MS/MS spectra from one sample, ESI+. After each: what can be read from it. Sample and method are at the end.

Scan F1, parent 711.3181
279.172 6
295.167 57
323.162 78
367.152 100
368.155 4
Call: Best ion formula, uncertain: C40H48NaO10+. (p = 0.57). It comes off at 2.5 min.

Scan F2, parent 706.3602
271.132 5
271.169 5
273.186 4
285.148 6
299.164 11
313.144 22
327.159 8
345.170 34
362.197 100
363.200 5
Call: Best ion formula, uncertain: C40H52NO10+. This ion alone may not settle the call. (p = 0.78). It comes off at 2.5 min.

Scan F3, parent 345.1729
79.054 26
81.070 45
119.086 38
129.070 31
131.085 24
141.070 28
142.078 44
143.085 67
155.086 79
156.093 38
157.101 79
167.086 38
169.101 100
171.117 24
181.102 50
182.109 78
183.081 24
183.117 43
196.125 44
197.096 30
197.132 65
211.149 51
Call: Reads as calcium adduct ion (CaC17H27N3O2+). (p = 0.65). It comes off at 2.5 min.

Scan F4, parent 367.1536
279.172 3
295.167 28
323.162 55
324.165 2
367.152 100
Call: Best ion formula, uncertain: C20H24NaO5+. (p = 0.53). It comes off at 2.5 min.

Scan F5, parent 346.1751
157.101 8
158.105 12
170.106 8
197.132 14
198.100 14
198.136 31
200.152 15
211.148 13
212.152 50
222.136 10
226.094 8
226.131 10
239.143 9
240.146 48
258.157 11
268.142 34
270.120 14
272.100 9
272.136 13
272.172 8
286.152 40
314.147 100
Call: Best ion formula, uncertain: C20H25O5+. The selected precursor is its M+1 isotope peak. It comes off at 2.5 min.

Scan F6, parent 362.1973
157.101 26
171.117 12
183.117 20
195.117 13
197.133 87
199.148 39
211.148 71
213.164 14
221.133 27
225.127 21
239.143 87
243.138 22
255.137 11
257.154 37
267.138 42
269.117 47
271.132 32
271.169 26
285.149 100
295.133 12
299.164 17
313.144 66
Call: Reads as calcium adduct ion (CaC16H34O6+). (p = 0.77). It comes off at 2.5 min.

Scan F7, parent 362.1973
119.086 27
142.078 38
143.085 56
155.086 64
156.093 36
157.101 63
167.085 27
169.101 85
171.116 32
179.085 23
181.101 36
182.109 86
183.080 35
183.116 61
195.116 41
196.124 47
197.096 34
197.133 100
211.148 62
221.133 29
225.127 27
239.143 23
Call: Reads as calcium adduct ion (CaC16H34O6+). (p = 0.69). It comes off at 2.5 min.

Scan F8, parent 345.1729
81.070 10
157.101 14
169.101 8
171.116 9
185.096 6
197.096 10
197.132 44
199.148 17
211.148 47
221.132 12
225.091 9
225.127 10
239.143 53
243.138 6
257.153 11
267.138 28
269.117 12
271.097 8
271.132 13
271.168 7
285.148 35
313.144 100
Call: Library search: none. No confident formula. By mass alone: 171.116 C13H15+, 169.101 C13H13+, 157.101 C12H13+, 81.070 C6H9+. It comes off at 2.5 min.

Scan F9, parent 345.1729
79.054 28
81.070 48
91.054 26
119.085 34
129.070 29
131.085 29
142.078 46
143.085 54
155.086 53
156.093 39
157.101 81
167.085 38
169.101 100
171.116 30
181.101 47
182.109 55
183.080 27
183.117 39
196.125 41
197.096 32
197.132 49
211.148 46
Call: Reads as calcium adduct ion (CaC17H27N3O2+). (p = 0.65). It comes off at 2.5 min.

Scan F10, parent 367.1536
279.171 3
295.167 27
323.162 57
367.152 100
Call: Best ion formula, uncertain: C20H24NaO5+. (p = 0.53). It comes off at 2.5 min.

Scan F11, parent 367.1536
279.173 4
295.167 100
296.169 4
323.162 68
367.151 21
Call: Best ion formula, uncertain: C20H24NaO5+. (p = 0.53). It comes off at 2.5 min.

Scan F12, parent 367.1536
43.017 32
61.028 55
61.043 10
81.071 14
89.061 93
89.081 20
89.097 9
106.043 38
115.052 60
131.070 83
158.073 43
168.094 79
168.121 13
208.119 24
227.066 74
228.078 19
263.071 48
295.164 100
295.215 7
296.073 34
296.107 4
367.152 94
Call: Best ion formula, uncertain: C20H24NaO5+. This scan alone may not settle the call. (p = 0.72). It comes off at 2.6 min.

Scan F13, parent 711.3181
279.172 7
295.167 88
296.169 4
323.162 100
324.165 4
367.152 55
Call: Best ion formula, uncertain: C40H48NaO10+. (p = 0.57). It comes off at 2.6 min.

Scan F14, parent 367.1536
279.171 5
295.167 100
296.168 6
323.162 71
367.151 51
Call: Fragment formulas: 323.162 C19H24NaO3+, 279.171 C18H24NaO+. Best ion formula, uncertain: C20H24NaO5+. (p = 0.53). It comes off at 2.6 min.

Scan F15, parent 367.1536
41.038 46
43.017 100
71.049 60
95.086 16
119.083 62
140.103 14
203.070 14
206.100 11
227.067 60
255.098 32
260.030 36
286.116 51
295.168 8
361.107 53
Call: Best ion formula, uncertain: C20H24NaO5+. This scan alone may not settle the call. (p = 0.74). It comes off at 2.6 min.

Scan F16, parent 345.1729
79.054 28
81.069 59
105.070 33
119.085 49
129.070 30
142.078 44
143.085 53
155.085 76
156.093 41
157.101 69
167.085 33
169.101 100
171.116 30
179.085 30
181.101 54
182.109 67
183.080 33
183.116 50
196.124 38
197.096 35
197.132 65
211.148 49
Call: Reads as calcium adduct ion (CaC17H27N3O2+). (p = 0.65). It comes off at 2.6 min.

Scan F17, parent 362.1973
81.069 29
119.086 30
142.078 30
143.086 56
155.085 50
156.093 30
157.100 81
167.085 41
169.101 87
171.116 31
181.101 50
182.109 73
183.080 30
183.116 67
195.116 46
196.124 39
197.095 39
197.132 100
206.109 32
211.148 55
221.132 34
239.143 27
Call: Reads as calcium adduct ion (CaC16H34O6+). (p = 0.69). It comes off at 2.6 min.

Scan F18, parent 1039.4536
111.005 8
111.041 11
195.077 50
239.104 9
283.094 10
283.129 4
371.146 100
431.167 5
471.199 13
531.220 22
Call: Best ion formula, uncertain: C52H72NaO20+. (p = 0.54). It comes off at 2.6 min.
Structure candidates for C26H36O10 [2M+Na]+, most likely first: Nortrilobolide, CC=C(C)C(=O)OC1CC2C(=C1C)C1OC(=O)C(C)(O)C1(O)C(OC(=O)CCC)CC2(C)OC(C)=O, p=24%; other, p=76%

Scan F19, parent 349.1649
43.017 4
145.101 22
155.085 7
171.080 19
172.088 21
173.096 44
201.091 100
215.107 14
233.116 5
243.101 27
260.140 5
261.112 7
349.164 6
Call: Assigned ions: 243.101 C15H15O3+, 215.107 C14H15O2+, 201.091 C13H13O2+, 173.096 C12H13O+, 171.080 C12H11O+, 145.101 C11H13+. Best ion formula, uncertain: C19H25O6+. (p = 0.64). It comes off at 2.6 min.

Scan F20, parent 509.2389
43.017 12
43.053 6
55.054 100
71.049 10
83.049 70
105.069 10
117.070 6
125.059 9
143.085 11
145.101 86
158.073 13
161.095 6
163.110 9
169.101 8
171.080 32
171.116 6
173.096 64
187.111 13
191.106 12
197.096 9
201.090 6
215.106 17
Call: Main product ions: 145.101 C11H13+, 83.049 C5H7O+, 55.054 C4H7+. Tentatively Nortrilobolide, CC=C(C)C(=O)OC1CC2C(=C1C)C1OC(=O)C(C)(O)C1(O)C(OC(=O)CCC)CC2(C)OC(C)=O (C26H36O10, [M+H]+). (p = 0.61). It comes off at 2.6 min.
Structure candidates for C26H36O10 [M+H]+, most likely first: Nortrilobolide, CC=C(C)C(=O)OC1CC2C(=C1C)C1OC(=O)C(C)(O)C1(O)C(OC(=O)CCC)CC2(C)OC(C)=O, p=61%; other, p=39%

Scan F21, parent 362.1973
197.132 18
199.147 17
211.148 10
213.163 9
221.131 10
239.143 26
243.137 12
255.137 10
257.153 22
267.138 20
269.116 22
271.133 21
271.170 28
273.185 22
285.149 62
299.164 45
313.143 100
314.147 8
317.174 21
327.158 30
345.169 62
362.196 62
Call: Reads as calcium adduct ion (CaC16H34O6+). (p = 0.81). It comes off at 2.6 min.

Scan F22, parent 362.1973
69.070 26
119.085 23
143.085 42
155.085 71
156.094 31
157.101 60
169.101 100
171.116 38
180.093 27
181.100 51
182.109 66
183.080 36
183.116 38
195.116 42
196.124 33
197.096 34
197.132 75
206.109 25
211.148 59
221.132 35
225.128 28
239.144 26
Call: Reads as calcium adduct ion (CaC16H34O6+). (p = 0.69). It comes off at 2.6 min.

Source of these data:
Sample origin: Thapsia garganica
Preparation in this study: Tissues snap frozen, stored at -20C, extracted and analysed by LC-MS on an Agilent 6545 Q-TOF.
Study: Thapsia Chemical Defense
